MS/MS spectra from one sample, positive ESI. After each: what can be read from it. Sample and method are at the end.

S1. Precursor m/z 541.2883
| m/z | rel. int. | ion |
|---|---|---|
| 480.272 | 100 | C27H39NNaO5+ |
| 541.288 | 69 | C28H42N2NaO7+ (precursor) |
| 107.086 | 31 | C8H11+ |
| 93.070 | 12 | C7H9+ |
| 497.299 | 10 | C27H42N2NaO5+ |
| 189.128 | 9 | C13H17O+ |
| 161.133 | 8 | C12H17+ |
| 119.086 | 6 | C9H11+ |
| 450.262 | 6 | C26H37NNaO4+ |
| 105.070 | 6 | C8H9+ |
Result: Tentatively COC1CCC=C(C)C(=O)Nc2ccc(O)c(c2)CC(C)CC(OC)C(O)C(C)C=C(C)C1OC(N)=O or a related isomer (C28H42N2O7, [M+Na]+). Estimated probability 0.51. Retention 564 s.

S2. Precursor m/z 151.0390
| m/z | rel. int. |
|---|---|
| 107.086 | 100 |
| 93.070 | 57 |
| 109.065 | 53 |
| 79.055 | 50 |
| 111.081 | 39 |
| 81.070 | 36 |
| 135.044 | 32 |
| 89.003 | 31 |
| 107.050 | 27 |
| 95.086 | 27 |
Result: Ion formula probably C8H7O3+. Some main peaks are unassigned, so the spectrum may be mixed. Retention 569 s.

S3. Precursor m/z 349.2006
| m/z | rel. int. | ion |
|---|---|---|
| 95.086 | 100 | C7H11+ |
| 81.071 | 92 | C6H9+ |
| 93.070 | 78 | C7H9+ |
| 107.086 | 76 | C8H11+ |
| 119.086 | 64 | C9H11+ |
| 91.055 | 63 | C7H7+ |
| 105.070 | 62 | C8H9+ |
| 109.102 | 56 | C8H13+ |
| 111.081 | 56 | C7H11O+ |
| 333.207 | 48 |  |
Result: Composition C20H29O5+; not identified further. This scan alone may not settle the call. Estimated probability 0.96. Retention 572 s.

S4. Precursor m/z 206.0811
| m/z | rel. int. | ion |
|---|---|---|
| 120.045 | 100 | C7H6NO+ |
| 178.032 | 95 |  |
| 119.086 | 88 | C9H11+ |
| 120.081 | 86 | C8H10N+ |
| 191.107 | 28 |  |
| 147.117 | 26 |  |
| 91.055 | 24 | C7H7+ |
| 145.101 | 23 |  |
| 137.006 | 23 |  |
| 163.112 | 22 |  |
Result: Ion formula probably C11H12NO3+. Estimated probability 0.77. Retention 562 s.

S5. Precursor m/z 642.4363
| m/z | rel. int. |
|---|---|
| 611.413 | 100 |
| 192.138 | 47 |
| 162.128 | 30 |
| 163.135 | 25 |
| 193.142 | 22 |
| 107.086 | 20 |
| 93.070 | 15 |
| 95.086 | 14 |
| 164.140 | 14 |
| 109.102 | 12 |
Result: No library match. No formula scored well. Low-mass fragments fit 162.128 C11H16N+, 109.102 C8H13+, 107.086 C8H11+, 93.070 C7H9+. Retention 592 s.

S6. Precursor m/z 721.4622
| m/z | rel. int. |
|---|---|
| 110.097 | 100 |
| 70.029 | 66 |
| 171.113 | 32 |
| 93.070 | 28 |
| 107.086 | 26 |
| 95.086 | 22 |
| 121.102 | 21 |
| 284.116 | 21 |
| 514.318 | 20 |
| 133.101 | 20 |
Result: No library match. No formula scored well. Low-mass fragments fit 171.113 C8H15N2O2+, 133.101 C10H13+, 121.102 C9H13+, 110.097 C7H12N+, 107.086 C8H11+, 95.086 C7H11+, 93.070 C7H9+. Retention 566 s.

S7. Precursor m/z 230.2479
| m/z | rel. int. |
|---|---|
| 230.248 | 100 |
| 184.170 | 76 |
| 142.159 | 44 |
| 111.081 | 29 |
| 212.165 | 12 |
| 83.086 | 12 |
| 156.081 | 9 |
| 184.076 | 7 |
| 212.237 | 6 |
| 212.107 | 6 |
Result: C14H32NO+; most likely C14H31NO as [M+H]+. No structure assigned. Retention 567 s.

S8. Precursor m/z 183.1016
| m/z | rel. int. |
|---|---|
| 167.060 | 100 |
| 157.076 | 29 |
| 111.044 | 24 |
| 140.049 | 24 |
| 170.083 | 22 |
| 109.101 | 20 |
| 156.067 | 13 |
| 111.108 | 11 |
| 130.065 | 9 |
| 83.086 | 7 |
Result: Composition C10H15O3+; not identified further. Some main peaks are unassigned, so the spectrum may be mixed. Retention 574 s.

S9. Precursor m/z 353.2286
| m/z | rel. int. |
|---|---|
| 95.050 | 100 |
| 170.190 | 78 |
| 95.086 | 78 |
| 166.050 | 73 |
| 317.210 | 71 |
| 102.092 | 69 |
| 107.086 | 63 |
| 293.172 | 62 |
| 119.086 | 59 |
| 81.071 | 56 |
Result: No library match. Formula candidates: C15H33N2O7+ (80% of fragment height). Low-mass fragments fit 119.086 C9H11+, 107.086 C8H11+, 102.092 C5H12NO+, 95.086 C7H11+, 95.050 C6H7O+. Retention 571 s.

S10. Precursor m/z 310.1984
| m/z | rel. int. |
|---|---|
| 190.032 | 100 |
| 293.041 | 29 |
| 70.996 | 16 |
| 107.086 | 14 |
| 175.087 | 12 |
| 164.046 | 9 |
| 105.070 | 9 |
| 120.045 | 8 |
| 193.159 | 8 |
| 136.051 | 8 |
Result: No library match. No formula scored well. Low-mass fragments fit 107.086 C8H11+, 105.070 C8H9+. Retention 576 s.

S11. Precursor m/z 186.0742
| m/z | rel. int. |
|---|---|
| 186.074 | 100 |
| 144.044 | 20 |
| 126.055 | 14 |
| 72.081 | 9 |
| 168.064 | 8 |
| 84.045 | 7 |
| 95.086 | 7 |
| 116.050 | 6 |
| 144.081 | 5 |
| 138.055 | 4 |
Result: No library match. No formula scored well. Neutral losses: H2O to 168.064. Low-mass fragments fit 138.055 C7H8NO2+. Retention 577 s.

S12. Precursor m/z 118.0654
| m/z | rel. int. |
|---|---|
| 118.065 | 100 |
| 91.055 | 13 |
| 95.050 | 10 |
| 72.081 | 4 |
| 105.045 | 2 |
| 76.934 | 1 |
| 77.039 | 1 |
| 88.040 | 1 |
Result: Ion formula probably C8H8N+. This scan alone may not settle the call. Retention 565 s.

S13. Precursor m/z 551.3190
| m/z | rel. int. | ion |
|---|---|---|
| 551.319 | 100 | C28H48NaO9+ (precursor) |
| 351.178 | 89 | C17H28NaO6+ |
| 293.136 | 34 | C14H22NaO5+ |
| 151.073 | 10 | C7H12NaO2+ |
| 533.308 | 9 | C28H46NaO8+ |
| 223.131 | 6 | C11H20NaO3+ |
| 319.151 | 5 | C16H24NaO5+ |
| 289.177 | 5 | C16H26NaO3+ |
| 519.293 | 4 |  |
| 261.110 | 3 |  |
Result: C28H48NaO9+; most likely C28H48O9 as [M+Na]+. No structure assigned. Estimated probability 0.79. Retention 591 s.

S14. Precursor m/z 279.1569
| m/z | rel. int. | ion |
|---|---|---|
| 197.081 | 100 |  |
| 219.057 | 73 |  |
| 169.086 | 68 | C9H13O3+ |
| 141.055 | 26 | C7H9O3+ |
| 83.013 | 19 | C4H3O2+ |
| 83.086 | 15 | C6H11+ |
| 125.060 | 14 | C7H9O2+ |
| 93.070 | 12 | C7H9+ |
| 97.065 | 11 | C6H9O+ |
| 95.086 | 11 | C7H11+ |
Result: C14H24NaO4+; most likely C14H24O4 as [M+Na]+. No structure assigned. This scan alone may not settle the call. Estimated probability 0.75. Retention 570 s.

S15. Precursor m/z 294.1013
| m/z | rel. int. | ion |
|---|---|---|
| 276.091 | 100 | C12H14N5OS+ |
| 248.096 | 98 | C11H14N5S+ |
| 294.102 | 44 | C12H16N5O2S+ (precursor) |
| 196.065 | 42 | C7H10N5S+ |
| 195.057 | 24 | C7H9N5S+• |
| 99.044 | 10 | C5H7O2+ |
| 194.049 | 10 | C7H8N5S+ |
| 231.070 | 9 | C11H11N4S+ |
| 107.086 | 8 | C8H11+ |
| 224.144 | 8 |  |
Result: C12H16N5O2S+; most likely C12H15N5O2S as [M+H]+. No structure assigned. Estimated probability 0.72. Retention 577 s.
Possible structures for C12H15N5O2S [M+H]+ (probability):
CSc1nc(NCC=C(C)C(=O)O)c2ncn(C)c2n1 (in silico) (0.15)
none of these (0.85)

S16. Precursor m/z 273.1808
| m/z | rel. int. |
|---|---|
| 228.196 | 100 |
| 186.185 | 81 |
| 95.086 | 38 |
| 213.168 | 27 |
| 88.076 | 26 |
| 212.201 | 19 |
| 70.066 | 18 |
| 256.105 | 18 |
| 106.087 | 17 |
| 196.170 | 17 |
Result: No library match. No formula scored well. Low-mass fragments fit 106.087 C4H12NO2+, 95.086 C7H11+, 88.076 C4H10NO+. Retention 576 s.

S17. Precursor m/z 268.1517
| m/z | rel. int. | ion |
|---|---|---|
| 268.151 | 100 | C12H23NNaO4+ (precursor) |
| 136.062 | 46 |  |
| 156.175 | 45 | C10H22N+ |
| 113.024 | 29 | C5H5O3+ |
| 155.068 | 25 | C6H12NaO3+ |
| 83.086 | 20 | C6H11+ |
| 85.029 | 14 | C4H5O2+ |
| 109.102 | 14 | C8H13+ |
| 81.071 | 13 | C6H9+ |
| 136.084 | 12 |  |
Result: C12H23NNaO4+; most likely C12H23NO4 as [M+Na]+. No structure assigned. Likely class: Carboxylic acids and derivatives. Another ion of the same compound would help confirm this. Estimated probability 0.86. Retention 595 s.

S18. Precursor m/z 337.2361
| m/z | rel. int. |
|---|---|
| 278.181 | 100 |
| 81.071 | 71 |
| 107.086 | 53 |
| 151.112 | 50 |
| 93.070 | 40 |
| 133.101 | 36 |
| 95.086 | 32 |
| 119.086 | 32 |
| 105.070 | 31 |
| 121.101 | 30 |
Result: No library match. No formula scored well. Low-mass fragments fit 151.112 C10H15O+, 133.101 C10H13+, 121.101 C9H13+, 119.086 C9H11+, 107.086 C8H11+, 105.070 C8H9+, 95.086 C7H11+, 93.070 C7H9+. Retention 569 s.

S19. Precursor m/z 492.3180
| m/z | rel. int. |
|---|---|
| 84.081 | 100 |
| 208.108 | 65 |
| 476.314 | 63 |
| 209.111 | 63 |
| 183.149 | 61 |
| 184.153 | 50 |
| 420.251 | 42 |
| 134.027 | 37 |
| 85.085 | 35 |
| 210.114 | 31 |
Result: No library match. No formula scored well. Low-mass fragments fit 84.081 C5H10N+. Retention 585 s.

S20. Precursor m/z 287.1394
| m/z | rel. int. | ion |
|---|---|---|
| 105.070 | 100 | C8H9+ |
| 287.138 | 98 | C16H19N2O3+ (precursor) |
| 269.080 | 57 |  |
| 95.086 | 47 | C7H11+ |
| 269.194 | 47 |  |
| 119.086 | 47 | C9H11+ |
| 121.102 | 44 | C9H13+ |
| 81.071 | 44 | C6H9+ |
| 159.117 | 43 | C12H15+ |
| 109.102 | 43 | C8H13+ |
Result: C16H19N2O3+; most likely C16H18N2O3 as [M+H]+. No structure assigned. This scan alone may not settle the call. Estimated probability 0.85. Retention 585 s.

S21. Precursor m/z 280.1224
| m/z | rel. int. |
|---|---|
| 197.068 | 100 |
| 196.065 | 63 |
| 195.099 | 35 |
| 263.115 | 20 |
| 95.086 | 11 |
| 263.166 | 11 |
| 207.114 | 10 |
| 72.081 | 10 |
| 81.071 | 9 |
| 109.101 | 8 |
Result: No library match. No formula scored well. Low-mass fragments fit 109.101 C8H13+, 95.086 C7H11+. Retention 575 s.

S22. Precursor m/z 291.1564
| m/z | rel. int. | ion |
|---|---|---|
| 107.086 | 100 | C8H11+ |
| 127.112 | 73 | C8H15O+ |
| 105.070 | 69 | C8H9+ |
| 81.070 | 67 | C6H9+ |
| 123.081 | 66 | C8H11O+ |
| 248.175 | 62 |  |
| 275.201 | 61 |  |
| 93.070 | 58 | C7H9+ |
| 119.086 | 57 | C9H11+ |
| 95.086 | 54 | C7H11+ |
Result: C15H24NaO4+; most likely C15H24O4 as [M+Na]+. No structure assigned. This scan alone may not settle the call. Estimated probability 0.83. Retention 581 s.

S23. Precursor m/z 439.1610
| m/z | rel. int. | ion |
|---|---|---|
| 247.108 | 100 | C13H15N2O3+ |
| 219.113 | 42 | C12H15N2O2+ |
| 421.150 | 31 | C22H21N4O5+ |
| 188.071 | 27 | C11H10NO2+ |
| 159.055 | 13 | C9H7N2O+ |
| 362.113 | 13 | C20H16N3O4+ |
| 107.049 | 11 | C7H7O+ |
| 160.076 | 10 | C10H10NO+ |
| 150.091 | 9 | C9H12NO+ |
| 130.065 | 9 | C9H8N+ |
Result: Tentatively O-thaxtomin A, CN1C(=O)C(O)(Cc2ccccc2O)N(C)C(=O)C1Cc1c[nH]c2cccc([N+](=O)[O-])c12 or a related isomer (C22H22N4O6, [M+H]+). Estimated probability 0.51. Retention 568 s.

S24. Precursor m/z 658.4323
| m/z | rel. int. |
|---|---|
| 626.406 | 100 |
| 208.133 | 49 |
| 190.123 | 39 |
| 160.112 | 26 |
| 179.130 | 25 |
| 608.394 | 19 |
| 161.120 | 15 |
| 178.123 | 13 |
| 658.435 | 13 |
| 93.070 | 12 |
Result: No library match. Formula candidates: C38H60NO8+ (96% of fragment height). Low-mass fragments fit 160.112 C11H14N+, 93.070 C7H9+. Retention 571 s.

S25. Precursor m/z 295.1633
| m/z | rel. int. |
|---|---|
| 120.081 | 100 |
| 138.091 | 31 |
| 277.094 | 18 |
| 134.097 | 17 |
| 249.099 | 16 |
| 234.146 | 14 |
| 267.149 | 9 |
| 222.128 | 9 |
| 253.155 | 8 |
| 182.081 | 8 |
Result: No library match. No formula scored well. Low-mass fragments fit 138.091 C8H12NO+. Retention 575 s.

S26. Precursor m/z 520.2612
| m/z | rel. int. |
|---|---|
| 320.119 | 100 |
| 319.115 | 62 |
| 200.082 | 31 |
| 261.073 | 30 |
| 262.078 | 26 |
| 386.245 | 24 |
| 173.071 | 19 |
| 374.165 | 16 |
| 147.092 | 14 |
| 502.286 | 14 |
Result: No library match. No formula scored well. Low-mass fragments fit 147.092 C9H11N2+. Retention 592 s.

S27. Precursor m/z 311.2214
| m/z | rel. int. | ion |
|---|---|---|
| 190.032 | 100 |  |
| 107.086 | 99 | C8H11+ |
| 193.159 | 80 | C13H21O+ |
| 127.112 | 67 | C8H15O+ |
| 211.169 | 65 | C13H23O2+ |
| 105.070 | 58 | C8H9+ |
| 125.096 | 54 | C8H13O+ |
| 175.148 | 53 | C13H19+ |
| 109.102 | 51 | C8H13+ |
| 155.107 | 47 | C9H15O2+ |
Result: Composition C18H31O4+; not identified further. Estimated probability 1.00. Retention 579 s.

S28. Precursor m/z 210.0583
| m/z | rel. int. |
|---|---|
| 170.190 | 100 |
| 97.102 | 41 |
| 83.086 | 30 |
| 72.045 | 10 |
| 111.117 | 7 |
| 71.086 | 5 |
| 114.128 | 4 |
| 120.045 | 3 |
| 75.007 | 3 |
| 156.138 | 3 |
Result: Composition C10H12NO2S+; not identified further. This scan alone may not settle the call. Some main peaks are unassigned, so the spectrum may be mixed. Retention 590 s.

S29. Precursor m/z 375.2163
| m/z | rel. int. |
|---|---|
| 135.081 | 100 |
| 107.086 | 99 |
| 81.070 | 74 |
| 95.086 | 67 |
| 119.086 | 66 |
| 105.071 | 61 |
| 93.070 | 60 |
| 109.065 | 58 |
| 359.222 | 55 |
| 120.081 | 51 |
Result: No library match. No formula scored well. Low-mass fragments fit 135.081 C9H11O+, 120.081 C8H10N+, 119.086 C9H11+, 109.065 C7H9O+, 107.086 C8H11+, 105.071 C8H9+, 95.086 C7H11+, 93.070 C7H9+, 81.070 C6H9+. Retention 583 s.

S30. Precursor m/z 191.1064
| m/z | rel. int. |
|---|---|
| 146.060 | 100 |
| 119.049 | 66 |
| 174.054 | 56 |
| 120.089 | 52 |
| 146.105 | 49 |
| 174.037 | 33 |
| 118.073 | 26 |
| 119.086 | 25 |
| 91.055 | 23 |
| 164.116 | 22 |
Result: Ion formula probably C12H15O2+. Some main peaks are unassigned, so the spectrum may be mixed. Retention 596 s.

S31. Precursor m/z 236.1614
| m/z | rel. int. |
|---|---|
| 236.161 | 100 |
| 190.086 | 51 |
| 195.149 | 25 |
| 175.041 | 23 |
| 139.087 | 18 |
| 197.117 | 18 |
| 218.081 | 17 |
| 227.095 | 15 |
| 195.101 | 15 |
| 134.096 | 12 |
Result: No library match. No formula scored well. Retention 596 s.

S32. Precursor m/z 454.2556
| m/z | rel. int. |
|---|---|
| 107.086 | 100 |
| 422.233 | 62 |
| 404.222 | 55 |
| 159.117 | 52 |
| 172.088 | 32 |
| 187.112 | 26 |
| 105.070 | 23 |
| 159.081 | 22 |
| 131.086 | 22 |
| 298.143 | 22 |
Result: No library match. No formula scored well. Low-mass fragments fit 159.117 C12H15+, 131.086 C10H11+, 107.086 C8H11+, 105.070 C8H9+. Retention 573 s.

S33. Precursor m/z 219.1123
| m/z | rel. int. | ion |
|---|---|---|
| 219.113 | 100 | C12H15N2O2+ (precursor) |
| 150.091 | 38 | C9H12NO+ |
| 161.132 | 27 |  |
| 201.164 | 22 |  |
| 188.071 | 20 | C11H10NO2+ |
| 159.117 | 20 |  |
| 145.101 | 18 | C11H13+ |
| 119.086 | 18 | C9H11+ |
| 105.070 | 17 | C8H9+ |
| 163.050 | 15 | C8H7N2O2+ |
Result: C12H15N2O2+; most likely C12H14N2O2 as [M+H]+. No structure assigned. This scan alone may not settle the call. Estimated probability 0.88. Retention 568 s.

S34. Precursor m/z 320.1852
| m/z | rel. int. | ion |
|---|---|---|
| 191.107 | 100 | C12H15O2+ |
| 84.081 | 92 | C5H10N+ |
| 163.112 | 86 | C11H15O+ |
| 119.086 | 68 | C9H11+ |
| 145.101 | 61 | C11H13+ |
| 302.175 | 31 | C18H24NO3+ |
| 91.055 | 20 | C7H7+ |
| 117.070 | 19 | C9H9+ |
| 121.101 | 14 | C9H13+ |
| 93.070 | 12 | C7H9+ |
Result: Tentatively Coronatine, CCC1C=C(C(=O)NC2(C(=O)O)CC2CC)C2CCC(=O)C2C1 or a related isomer (C18H25NO4, [M+H]+). Estimated probability 0.51. Retention 597 s.
Possible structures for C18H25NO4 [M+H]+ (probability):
Coronatine, CCC1C=C(C(=O)NC2(C(=O)O)CC2CC)C2CCC(=O)C2C1 (0.34)
CCC1C=C(C(=O)N2C(=O)OCC2C(C)C)C2CCC(=O)C2C1 (0.05)
none of these (0.61)

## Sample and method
Organism: Streptomyces scabies
Acquired on: Q Exactive
Study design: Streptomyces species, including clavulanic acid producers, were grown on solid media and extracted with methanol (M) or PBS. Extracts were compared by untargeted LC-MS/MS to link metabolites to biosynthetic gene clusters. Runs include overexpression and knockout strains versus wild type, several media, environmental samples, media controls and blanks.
Medium: YMS
Genotype: wild type
Extract: methanol
Dataset: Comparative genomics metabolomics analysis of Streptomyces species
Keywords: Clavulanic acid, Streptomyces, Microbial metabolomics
